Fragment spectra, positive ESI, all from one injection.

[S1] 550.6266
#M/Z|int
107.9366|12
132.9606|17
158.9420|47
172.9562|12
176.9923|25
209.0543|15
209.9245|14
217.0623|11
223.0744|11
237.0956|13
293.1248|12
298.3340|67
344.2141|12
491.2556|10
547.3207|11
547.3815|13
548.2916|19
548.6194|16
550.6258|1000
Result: Reads as inorganic or metal-containing ion. This scan alone may not settle the call. Elutes at 525 s.

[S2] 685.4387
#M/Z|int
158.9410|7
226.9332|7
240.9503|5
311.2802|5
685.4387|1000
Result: Best ion formula, uncertain: C42H63NaO4P+. Another ion of the same compound would help confirm this. Elutes at 536 s.

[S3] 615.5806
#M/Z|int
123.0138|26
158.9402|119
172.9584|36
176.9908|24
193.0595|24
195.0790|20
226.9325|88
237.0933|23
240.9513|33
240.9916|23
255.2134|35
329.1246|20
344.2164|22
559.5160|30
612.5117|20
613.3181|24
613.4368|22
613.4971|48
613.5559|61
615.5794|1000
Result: Best ion formula, uncertain: C38H76N2NaO2+. This scan alone may not settle the call. Elutes at 528 s.

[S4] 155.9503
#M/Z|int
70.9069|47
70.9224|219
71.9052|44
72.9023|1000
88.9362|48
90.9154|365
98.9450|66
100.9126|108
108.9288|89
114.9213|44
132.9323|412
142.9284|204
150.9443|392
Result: Reads as inorganic or metal-containing ion. Elutes at 567 s.

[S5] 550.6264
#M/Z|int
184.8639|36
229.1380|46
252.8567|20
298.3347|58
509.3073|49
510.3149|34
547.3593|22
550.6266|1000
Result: Reads as inorganic or metal-containing ion. This scan alone may not settle the call. Elutes at 415 s.

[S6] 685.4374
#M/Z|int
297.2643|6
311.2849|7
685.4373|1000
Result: Best ion formula, uncertain: C37H67O7P2+. This scan alone may not settle the call. Elutes at 437 s.

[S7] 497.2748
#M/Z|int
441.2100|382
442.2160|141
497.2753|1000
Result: Best ion formula, uncertain: C27H37N4O5+. This scan alone may not settle the call. Elutes at 351 s.

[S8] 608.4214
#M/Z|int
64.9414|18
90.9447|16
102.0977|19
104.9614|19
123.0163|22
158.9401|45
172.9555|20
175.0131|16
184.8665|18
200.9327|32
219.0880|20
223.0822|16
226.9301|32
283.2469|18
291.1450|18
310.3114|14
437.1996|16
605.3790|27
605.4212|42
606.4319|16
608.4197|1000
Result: Best ion formula, uncertain: C31H64NO6P2+. This scan alone may not settle the call. Elutes at 477 s.

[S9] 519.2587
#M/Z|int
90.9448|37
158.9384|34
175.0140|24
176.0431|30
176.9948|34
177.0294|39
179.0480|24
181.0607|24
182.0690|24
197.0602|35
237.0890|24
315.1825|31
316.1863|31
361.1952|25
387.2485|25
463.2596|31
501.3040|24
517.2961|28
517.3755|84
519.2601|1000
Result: The ion is C27H34F3N4O3+. This scan alone may not settle the call. Elutes at 516 s.
Peaks: m/z 176.0431 C6H5F3N3+; m/z 177.0294 C8H5N2O3+; m/z 181.0607 C8H9N2O3+; m/z 182.0690 C8H10N2O3+•; m/z 237.0890 C14H12F3+; m/z 316.1863 C20H24F2N+; m/z 387.2485 C25H33F2O+; m/z 519.2601 precursor

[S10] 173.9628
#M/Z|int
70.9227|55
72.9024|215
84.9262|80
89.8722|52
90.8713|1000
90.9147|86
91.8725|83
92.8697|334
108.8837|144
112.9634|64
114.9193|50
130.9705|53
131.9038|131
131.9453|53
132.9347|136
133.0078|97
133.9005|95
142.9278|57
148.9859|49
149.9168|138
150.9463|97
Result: Reads as inorganic or metal-containing ion. Elutes at 568 s.

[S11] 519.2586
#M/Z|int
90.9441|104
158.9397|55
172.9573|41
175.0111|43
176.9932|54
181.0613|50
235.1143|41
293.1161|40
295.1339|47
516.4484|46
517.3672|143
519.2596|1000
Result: Best ion formula, uncertain: C27H34F3N4O3+. This scan alone may not settle the call. Elutes at 456 s.

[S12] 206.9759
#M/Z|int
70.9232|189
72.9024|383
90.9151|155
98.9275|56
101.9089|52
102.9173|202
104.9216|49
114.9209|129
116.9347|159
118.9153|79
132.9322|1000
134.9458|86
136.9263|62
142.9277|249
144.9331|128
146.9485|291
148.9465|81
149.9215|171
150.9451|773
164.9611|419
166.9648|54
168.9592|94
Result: Reads as inorganic or metal-containing ion. Elutes at 570 s.

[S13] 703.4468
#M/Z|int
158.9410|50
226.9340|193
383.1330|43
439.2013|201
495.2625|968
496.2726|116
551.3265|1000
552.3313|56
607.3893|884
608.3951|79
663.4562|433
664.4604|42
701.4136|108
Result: Best ion formula, uncertain: C42H65NaO5P+. Elutes at 511 s.
Peaks: m/z 439.2013 C24H33NaO4P+; m/z 495.2625 C28H41NaO4P+

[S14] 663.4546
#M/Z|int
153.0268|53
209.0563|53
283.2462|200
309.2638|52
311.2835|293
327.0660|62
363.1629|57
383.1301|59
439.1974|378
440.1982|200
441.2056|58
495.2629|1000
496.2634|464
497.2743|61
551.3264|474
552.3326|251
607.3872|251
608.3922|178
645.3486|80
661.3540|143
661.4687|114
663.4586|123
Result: The ion is C42H64O4P+. This scan alone may not settle the call. Elutes at 440 s.

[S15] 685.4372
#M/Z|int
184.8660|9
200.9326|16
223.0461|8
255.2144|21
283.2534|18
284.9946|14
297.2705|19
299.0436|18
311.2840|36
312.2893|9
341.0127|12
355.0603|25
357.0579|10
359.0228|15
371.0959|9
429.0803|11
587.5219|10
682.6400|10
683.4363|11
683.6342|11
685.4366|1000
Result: The ion is C42H63NaO4P+. Another ion of the same compound would help confirm this. Elutes at 414 s.

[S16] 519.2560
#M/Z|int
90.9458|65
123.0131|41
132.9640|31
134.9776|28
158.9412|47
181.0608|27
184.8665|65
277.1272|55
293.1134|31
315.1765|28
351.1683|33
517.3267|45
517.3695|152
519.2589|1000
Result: Best ion formula, uncertain: C26H40NaO9+. This scan alone may not settle the call. Elutes at 487 s.

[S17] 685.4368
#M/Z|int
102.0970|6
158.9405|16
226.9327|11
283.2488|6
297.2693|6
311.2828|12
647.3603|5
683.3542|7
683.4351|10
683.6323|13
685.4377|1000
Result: The ion is C42H63NaO4P+. Another ion of the same compound would help confirm this. Elutes at 475 s.

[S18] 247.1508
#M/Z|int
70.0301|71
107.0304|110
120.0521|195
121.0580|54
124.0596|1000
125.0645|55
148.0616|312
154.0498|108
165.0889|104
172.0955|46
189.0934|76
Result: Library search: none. No formula scored well. Elutes at 355 s.

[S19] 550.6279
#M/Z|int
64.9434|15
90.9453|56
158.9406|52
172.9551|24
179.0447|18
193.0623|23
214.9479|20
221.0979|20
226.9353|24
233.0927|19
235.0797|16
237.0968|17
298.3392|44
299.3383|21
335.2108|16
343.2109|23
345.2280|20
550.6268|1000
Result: Reads as inorganic or metal-containing ion. This scan alone may not settle the call. Elutes at 492 s.

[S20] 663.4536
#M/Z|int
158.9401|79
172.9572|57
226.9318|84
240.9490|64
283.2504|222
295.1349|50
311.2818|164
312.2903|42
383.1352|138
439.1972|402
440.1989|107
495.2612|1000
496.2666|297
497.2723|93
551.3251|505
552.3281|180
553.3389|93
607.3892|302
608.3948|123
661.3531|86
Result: The ion is C42H64O4P+. This scan alone may not settle the call. Elutes at 498 s.

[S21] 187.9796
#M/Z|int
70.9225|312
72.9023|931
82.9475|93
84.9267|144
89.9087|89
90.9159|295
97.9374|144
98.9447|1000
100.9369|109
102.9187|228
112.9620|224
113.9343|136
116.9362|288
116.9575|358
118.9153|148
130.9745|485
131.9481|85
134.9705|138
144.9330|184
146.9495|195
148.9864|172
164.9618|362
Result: Reads as inorganic or metal-containing ion. Elutes at 572 s.

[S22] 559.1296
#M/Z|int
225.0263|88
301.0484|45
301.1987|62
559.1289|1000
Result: Best ion formula, uncertain: C26H25ClN6NaO3S+. This scan alone may not settle the call. Elutes at 373 s.
Possible structures for C26H25ClN6O3S [M+Na]+ (probability): N#CCCN(C1CCCC1)S(=O)(=O)c1ccc(Nc2ncc3c(n2)-c2ccc(Cl)cc2NC(=O)C3)cc1 (0.08); [C-]#[N+]CCN(C1CCCC1)S(=O)(=O)c1ccc(Nc2ncc3c(n2)-c2ccc(Cl)cc2NC(=O)C3)cc1 (0.03); none of these (0.89)

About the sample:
Organism listed for the study: Skin microbe isolates
Mass spectrometer: impact HD
Extract: SPE HLB, 100% MeOH elution
Medium: TSB
Material: culture extract of skin isolate
Setting: human skin isolate
Study: Human Skin Microbiome Isolates
